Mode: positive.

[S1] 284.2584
> 10 %: m/z 243.136, 141.127 [C9H17O+ loss of C8H17NO], 81.070 [C6H9+], 83.086 [C6H11+], 231.211 [C17H27+ loss of 2 H2O + NH3], 95.086 [C7H11+ loss of C10H23NO2], 109.101 [C8H13+ loss of C9H21NO2], 97.101 [C7H13+ loss of C10H21NO2], 284.258 [C17H34NO2+ precursor], 267.231 [C17H31O2+ loss of NH3], 123.117 [C9H15+ loss of C8H19NO2], 75.044 [C3H7O2+], 249.222 [C17H29O+ loss of H2O + NH3], 135.117 [C10H15+ loss of C7H19NO2]
≤ 10 %: m/z 121.101 [C9H13+ loss of C8H21NO2], 133.101 [C10H13+ loss of C7H21NO2], 111.117 [C8H15+ loss of C9H19NO2], 161.132, 119.085 [C9H11+ loss of C8H23NO2], 152.965, 87.977, 151.112 [C10H15O+ loss of C7H19NO], 266.161, 165.127, 239.237 [C16H31O+ loss of CH3NO], 80.948, 243.289, 93.070 [C7H9+ loss of C10H25NO2]
Result: Composition C17H34NO2+; not identified further. Eluted at 10.3 min.

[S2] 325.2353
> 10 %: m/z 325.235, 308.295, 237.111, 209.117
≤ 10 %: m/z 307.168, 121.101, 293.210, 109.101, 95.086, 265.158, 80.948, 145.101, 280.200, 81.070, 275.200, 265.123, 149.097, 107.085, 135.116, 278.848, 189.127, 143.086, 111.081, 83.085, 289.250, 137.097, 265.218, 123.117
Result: Best ion formula, uncertain: C17H34NaO4+. This ion alone may not settle the call. Eluted at 10.2 min.

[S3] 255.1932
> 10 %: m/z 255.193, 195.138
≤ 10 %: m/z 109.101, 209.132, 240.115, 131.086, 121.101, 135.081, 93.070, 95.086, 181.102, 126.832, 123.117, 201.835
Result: Best ion formula, uncertain: C13H28NaO3+. This ion alone may not settle the call. Eluted at 10.0 min.

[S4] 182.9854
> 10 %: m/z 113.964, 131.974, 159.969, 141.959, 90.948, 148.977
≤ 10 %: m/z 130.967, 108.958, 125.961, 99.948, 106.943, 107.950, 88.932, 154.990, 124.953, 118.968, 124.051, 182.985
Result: Likely iron adduct ion: FeC5H7N2O2+. Eluted at 9.8 min.

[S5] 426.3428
> 10 %: m/z 89.060 [C4H9O2+], 133.086 [C6H13O3+], 283.174 [C12H27O7+ loss of C9H21N], 85.101 [C6H13+], 409.316 [C21H45O7+ loss of NH3], 177.112 [C8H17O4+]
≤ 10 %: m/z 377.195, 95.086 [C7H11+], 215.201 [C13H27O2+], 107.085 [C8H11+], 126.969
Result: [M+NH4]+ of C21H44O7; best candidate, uncertain: CCCCCCCCCOCCOCCOCCOCCOCCOCCO. Class: Organooxygen compounds. Eluted at 10.0 min.
Structure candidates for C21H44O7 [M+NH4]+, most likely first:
  CCCCCCCCCOCCOCCOCCOCCOCCOCCO 0.64
  other 0.36

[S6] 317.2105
> 10 %: m/z 317.210 [C20H29O3+ precursor], 268.199, 250.188
≤ 10 %: m/z 299.200 [C20H27O2+ loss of H2O], 271.205 [C19H27O+ loss of CH2O2], 235.170 [C15H23O2+ loss of C5H6O], 282.213, 152.115, 109.101 [C8H13+], 119.085 [C9H11+ loss of C11H18O3], 133.101 [C10H13+ loss of C10H16O3], 151.112 [C10H15O+ loss of C10H14O2], 95.085 [C7H11+], 81.070 [C6H9+], 199.148 [C15H19+ loss of C5H10O3], 107.085 [C8H11+], 285.147, 299.166, 121.101 [C9H13+ loss of C11H16O3], 189.164 [C14H21+ loss of C6H8O3], 93.070 [C7H9+], 171.116 [C13H15+ loss of C7H14O3], 137.096 [C9H13O+ loss of C11H16O2], 257.154 [C17H21O2+ loss of C3H8O], 149.096 [C10H13O+ loss of C10H16O2], 145.101 [C11H13+ loss of C9H16O3], 217.158 [C15H21O+ loss of C5H8O2], 267.195 [C16H27O3+ loss of C4H2]
Result: Composition C20H29O3+; not identified further. Eluted at 10.2 min.

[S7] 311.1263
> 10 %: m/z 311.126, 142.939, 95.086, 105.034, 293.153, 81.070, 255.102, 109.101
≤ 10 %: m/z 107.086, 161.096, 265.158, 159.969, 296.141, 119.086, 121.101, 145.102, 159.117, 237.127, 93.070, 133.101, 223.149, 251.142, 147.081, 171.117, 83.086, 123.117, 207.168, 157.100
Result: Fragments with one fitting formula: 171.117 C13H15+, 159.117 C12H15+, 145.102 C11H13+, 133.101 C10H13+, 123.117 C9H15+, 121.101 C9H13+, 119.086 C9H11+, 109.101 C8H13+, 107.086 C8H11+, 95.086 C7H11+, 93.070 C7H9+, 83.086 C6H11+, 81.070 C6H9+. Eluted at 10.0 min.

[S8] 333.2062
> 10 %: m/z 277.105, 333.206 [C20H29O4+ precursor], 315.195 [C20H27O3+ loss of H2O], 287.201 [C19H27O2+ loss of CH2O2], 273.148 [C17H21O3+ loss of C3H8O], 145.101 [C11H13+ loss of C9H16O4], 171.117 [C13H15+ loss of C7H14O4], 255.138 [C17H19O2+ loss of C3H10O2], 185.132 [C14H17+ loss of C6H12O4], 159.117 [C12H15+ loss of C8H14O4], 301.143, 301.176, 315.162, 105.070 [C8H9+], 107.086 [C8H11+], 199.112 [C14H15O+ loss of C6H14O3], 161.096 [C11H13O+ loss of C9H16O3], 245.154 [C16H21O2+ loss of C4H8O2], 255.174 [C18H23O+ loss of C2H6O3], 121.101 [C9H13+], 157.101 [C12H13+ loss of C8H16O4]
≤ 10 %: m/z 119.086 [C9H11+], 173.096 [C12H13O+ loss of C8H16O3], 189.128 [C13H17O+ loss of C7H12O3], 213.128 [C15H17O+ loss of C5H12O3], 93.070 [C7H9+], 109.101 [C8H13+], 273.182
Result: Composition C20H29O4+; not identified further. Eluted at 9.8 min.

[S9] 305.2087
> 10 %: m/z 305.209 [C17H30NaO3+ precursor], 90.977, 91.054 [C7H7+], 95.086 [C7H11+], 290.094, 273.149, 287.199 [C17H28NaO2+ loss of H2O]
≤ 10 %: m/z 119.086 [C9H11+ loss of C8H19NaO3], 245.153, 185.133 [C14H17+ loss of C3H13NaO3], 241.195, 171.117, 159.117 [C12H15+ loss of C5H15NaO3], 273.184 [C16H26NaO2+ loss of CH4O], 123.117 [C9H15+ loss of C8H15NaO3], 93.070 [C7H9+], 147.117 [C11H15+ loss of C6H15NaO3], 121.101 [C9H13+ loss of C8H17NaO3], 92.058, 133.101 [C10H13+ loss of C7H17NaO3], 109.101 [C8H13+ loss of C9H17NaO3], 259.206, 109.065 [C7H9O+ loss of C10H21NaO2], 157.102 [C12H13+ loss of C5H17NaO3], 175.113, 199.148 [C15H19+ loss of C2H11NaO3], 189.126, 135.116 [C10H15+ loss of C7H15NaO3]
Result: C17H30NaO3+; most likely C17H30O3 as [M+Na]+. No structure assigned. This ion alone may not settle the call. Eluted at 10.3 min.

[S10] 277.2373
> 10 %: m/z 89.060, 151.096 [C6H15O4+ loss of C9H18], 165.055, 85.101 [C6H13+ loss of C9H20O4], 147.044, 133.086, 221.118
≤ 10 %: m/z 259.169, 203.106, 245.154, 107.070 [C4H11O3+ loss of C11H22O], 119.086 [C9H11+ loss of C6H22O4], 217.159, 87.044, 133.102, 217.123, 245.117, 147.117, 95.086, 157.102, 231.137, 145.101
Result: [M+H]+ of C15H32O4; best candidate, uncertain: 2-[2-(2-nonoxyethoxy)ethoxy]ethanol, CCCCCCCCCOCCOCCOCCO. Class: Organooxygen compounds. Eluted at 10.0 min.
Structure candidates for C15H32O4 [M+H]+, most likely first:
  2-[2-(2-nonoxyethoxy)ethoxy]ethanol, CCCCCCCCCOCCOCCOCCO 0.61
  other 0.39

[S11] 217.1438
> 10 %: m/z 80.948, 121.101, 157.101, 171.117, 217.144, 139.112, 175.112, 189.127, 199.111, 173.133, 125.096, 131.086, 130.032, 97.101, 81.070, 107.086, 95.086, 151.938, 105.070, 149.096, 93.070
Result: Composition C11H21O4+; not identified further. A better scan would help confirm this. Eluted at 9.8 min.

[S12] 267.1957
> 10 %: m/z 98.984, 267.197 [C16H27O3+ precursor], 249.185 [C16H25O2+ loss of H2O], 137.096 [C9H13O+ loss of C7H14O2], 95.086 [C7H11+ loss of C9H16O3], 81.070 [C6H9+ loss of C10H18O3], 123.081 [C8H11O+ loss of C8H16O2], 85.065 [C5H9O+ loss of C11H18O2], 179.143 [C12H19O+ loss of C4H8O2]
≤ 10 %: m/z 207.137 [C13H19O2+ loss of C3H8O], 93.070 [C7H9+ loss of C9H18O3], 161.132 [C12H17+ loss of C4H10O3], 165.092 [C10H13O2+ loss of C6H14O], 109.101 [C8H13+ loss of C8H14O3], 80.948, 133.101 [C10H13+ loss of C6H14O3], 249.129, 123.116 [C9H15+ loss of C7H12O3], 147.117 [C11H15+ loss of C5H12O3], 161.096, 121.102, 83.086, 109.065, 91.054, 79.055, 119.086, 165.128, 207.118
Result: C16H27O3+; most likely C16H26O3 as [M+H]+. No structure assigned. Eluted at 10.2 min.

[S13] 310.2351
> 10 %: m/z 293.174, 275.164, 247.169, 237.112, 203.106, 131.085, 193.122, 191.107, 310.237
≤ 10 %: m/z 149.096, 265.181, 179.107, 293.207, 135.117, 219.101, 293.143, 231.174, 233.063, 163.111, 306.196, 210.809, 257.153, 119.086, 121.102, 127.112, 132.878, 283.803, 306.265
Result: Composition C16H33NNaO3+; not identified further. This ion alone may not settle the call. Much of the strong signal is not assigned to this ion. Eluted at 9.8 min.

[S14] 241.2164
> 10 %: m/z 241.216 [C15H29O2+ precursor], 109.101 [C8H13+ loss of C7H16O2], 95.086 [C7H11+ loss of C8H18O2], 81.070 [C6H9+ loss of C9H20O2], 123.117 [C9H15+ loss of C6H14O2], 135.117, 149.133, 83.085 [C6H11+ loss of C9H18O2], 93.070 [C7H9+ loss of C8H20O2], 107.085 [C8H11+ loss of C7H18O2], 121.101 [C9H13+ loss of C6H16O2]
≤ 10 %: m/z 97.101 [C7H13+ loss of C8H16O2], 85.065 [C5H9O+ loss of C10H20O], 148.977, 205.195 [C15H25+ loss of 2 H2O], 176.959, 79.054 [C6H7+ loss of C9H22O2], 199.112, 157.102, 184.952
Result: C15H29O2+; most likely C15H28O2 as [M+H]+. No structure assigned. Eluted at 10.3 min.

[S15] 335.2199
> 10 %: m/z 335.220 [C20H31O4+ precursor], 317.212 [C20H29O3+ loss of H2O], 289.215 [C19H29O2+ loss of CH2O2]
≤ 10 %: m/z 107.086 [C8H11+], 121.101 [C9H13+], 173.132 [C13H17+ loss of C7H14O4], 133.101 [C10H13+], 123.116 [C9H15+], 93.070 [C7H9+], 243.139, 169.102 [C13H13+ loss of C7H18O4], 211.148, 187.112 [C13H15O+ loss of C7H16O3], 119.086 [C9H11+], 275.198, 257.191 [C18H25O+ loss of C2H6O3], 109.101 [C8H13+], 201.129, 177.091 [C11H13O2+ loss of C9H18O2], 317.177, 157.102 [C12H13+ loss of C8H18O4], 217.123 [C14H17O2+ loss of C6H14O2], 123.081 [C8H11O+], 299.199 [C20H27O2+ loss of 2 H2O], 99.045 [C5H7O2+], 147.116 [C11H15+ loss of C9H16O4], 289.072, 143.071 [C7H11O3+ loss of C13H20O]
Result: Best ion formula, uncertain: C20H31O4+. A better scan would help confirm this. Eluted at 10.1 min.

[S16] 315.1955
> 10 %: m/z 315.195 [C20H27O3+ precursor], 265.216, 187.112 [C13H15O+ loss of C7H12O2], 297.184 [C20H25O2+ loss of H2O], 149.060 [C9H9O2+ loss of C11H18O], 255.138 [C17H19O2+ loss of C3H8O], 121.101 [C9H13+ loss of C11H14O3], 95.086 [C7H11+], 119.086 [C9H11+ loss of C11H16O3], 107.085 [C8H11+], 269.189 [C19H25O+ loss of CH2O2], 109.101 [C8H13+], 171.117 [C13H15+ loss of C7H12O3], 147.117 [C11H15+ loss of C9H12O3], 157.102 [C12H13+ loss of C8H14O3], 297.149, 81.070 [C6H9+], 185.096 [C13H13O+ loss of C7H14O2], 241.123 [C16H17O2+ loss of C4H10O]
≤ 10 %: m/z 93.070 [C7H9+], 135.117 [C10H15+ loss of C10H12O3], 199.112 [C14H15O+ loss of C6H12O2], 255.175 [C18H23O+ loss of C2H4O2], 283.133, 83.086 [C6H11+], 223.113, 197.133 [C15H17+ loss of C5H10O3], 97.065 [C6H9O+]
Result: Composition C20H27O3+; not identified further. Eluted at 10.1 min.
Structure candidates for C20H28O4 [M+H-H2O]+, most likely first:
  CC(C)(O)c1ccc2c(c1)C(O)CC1C(C)(C(=O)O)CCCC21C 0.06
  CC(C)c1ccc2c(c1)C(OO)CC1C(C)(C(=O)O)CCCC21C 0.06
  other 0.88

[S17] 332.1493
> 10 %: m/z 149.060 [C9H9O2+ loss of C9H13NO3], 284.294, 88.076
≤ 10 %: m/z 105.034 [C7H5O+ benzoyl], 122.081, 118.086, 314.305, 85.101, 315.194, 95.086, 135.117, 81.070
Result: Likely Diethylene glycol dibenzoate, O=C(OCCOCCOC(=O)c1ccccc1)c1ccccc1 (C18H18O5, [M+NH4]+). Class: Benzene and substituted derivatives. Eluted at 9.9 min.
Structure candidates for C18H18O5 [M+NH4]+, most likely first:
  Diethylene glycol dibenzoate, O=C(OCCOCCOC(=O)c1ccccc1)c1ccccc1 0.87
  other 0.13

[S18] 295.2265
> 10 %: m/z 277.216 [C18H29O2+ loss of H2O], 89.060, 151.097, 295.224 [C18H31O3+ precursor], 90.063, 152.100, 278.241, 133.086, 249.221 [C17H29O+ loss of CH2O2], 81.070 [C6H9+], 95.086 [C7H11+], 134.089, 85.101 [C6H13+]
≤ 10 %: m/z 109.101 [C8H13+ loss of C10H18O3], 93.070 [C7H9+], 86.105, 80.948, 133.101 [C10H13+ loss of C8H18O3], 147.117 [C11H15+ loss of C7H16O3], 107.086 [C8H11+ loss of C10H20O3], 121.101, 107.070, 161.133, 277.185, 263.165, 123.117, 119.086, 216.204
Result: C18H31O3+; most likely C18H30O3 as [M+H]+. No structure assigned. Eluted at 10.0 min.

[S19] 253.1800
> 10 %: m/z 197.117 [C11H17O3+ loss of C4H8], 167.107 [C10H15O2+ loss of C5H10O], 141.055 [C7H9O3+ loss of C8H16], 211.133 [C12H19O3+ loss of C3H6], 169.086 [C9H13O3+ loss of C6H12], 111.080 [C7H11O+ loss of C8H14O2], 151.075 [C9H11O2+ loss of C6H14O], 253.179 [C15H25O3+ precursor], 179.107 [C11H15O2+ loss of C4H10O], 95.086 [C7H11+ loss of C8H14O3], 207.139 [C13H19O2+ loss of C2H6O], 97.065 [C6H9O+ loss of C9H16O2], 221.152, 109.065 [C7H9O+ loss of C8H16O2], 123.081 [C8H11O+ loss of C7H14O2], 119.086 [C9H11+ loss of C6H14O3], 81.070 [C6H9+ loss of C9H16O3], 175.148 [C13H19+ loss of C2H6O3], 133.101 [C10H13+ loss of C5H12O3], 161.132 [C12H17+ loss of C3H8O3], 121.101 [C9H13+ loss of C6H12O3], 197.153 [C12H21O2+ loss of C3H4O], 123.117 [C9H15+ loss of C6H10O3], 107.086 [C8H11+ loss of C7H14O3]
≤ 10 %: m/z 179.085, 139.076 [C8H11O2+ loss of C7H14O], 123.044 [C7H7O2+ loss of C8H18O], 105.070 [C8H9+ loss of C7H16O3]
Result: C15H25O3+; most likely C15H24O3 as [M+H]+. No structure assigned. Eluted at 9.9 min.

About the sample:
Source given for the study: environmental samples
Acquired on: Q Exactive
Method: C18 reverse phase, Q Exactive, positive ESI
Extract: solid phase extraction (PPL), methanol
Material: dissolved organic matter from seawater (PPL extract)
Title: Lab ETNP 2017 and 2018
